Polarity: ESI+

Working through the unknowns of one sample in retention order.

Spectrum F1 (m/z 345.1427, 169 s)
72.081 : 17 C4H10N+
86.097 : 64 C5H12N+
87.100 : 5
185.165 : 31
186.169 : 6
187.145 : 4
204.064 : 36
207.051 : 6
213.160 : 10
345.143 : 100 C18H21N2O5+ (precursor)
Interpretation: Tentative composition C18H21N2O5+. Another ion of the same compound would help confirm this. Estimated probability 0.77.

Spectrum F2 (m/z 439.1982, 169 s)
70.065 : 15 C4H8N+
72.081 : 15 C4H10N+
86.097 : 25 C5H12N+
99.055 : 63 C4H7N2O+
120.081 : 16 C8H10N+
132.081 : 41 C9H10N+
159.092 : 21 C10H11N2+
187.087 : 100 C11H11N2O+
230.129 : 43 C13H16N3O+
258.124 : 37 C14H16N3O2+
Interpretation: Likely CC(N)C(=O)NC(Cc1c[nH]c2ccccc12)C(=O)NC(Cc1ccc(O)cc1)C(=O)O or a close isomer (C23H26N4O5, [M+H]+). Estimated probability 0.74.
Possible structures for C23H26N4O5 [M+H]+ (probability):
  CC(N)C(=O)NC(Cc1c[nH]c2ccccc12)C(=O)NC(Cc1ccc(O)cc1)C(=O)O 0.74
  not listed 0.26

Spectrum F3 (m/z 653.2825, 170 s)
72.081 : 38 C4H10N+
86.097 : 60 C5H12N+
140.071 : 55 C7H10NO2+
148.076 : 39 C9H10NO+
164.071 : 62 C9H10NO2+
287.139 : 66 C16H19N2O3+
311.139 : 96 C18H19N2O3+
327.133 : 75 C18H19N2O4+
452.219 : 100 C25H30N3O5+
468.213 : 44 C25H30N3O6+
Interpretation: Tentative composition C33H41N4O10+. Estimated probability 0.54.
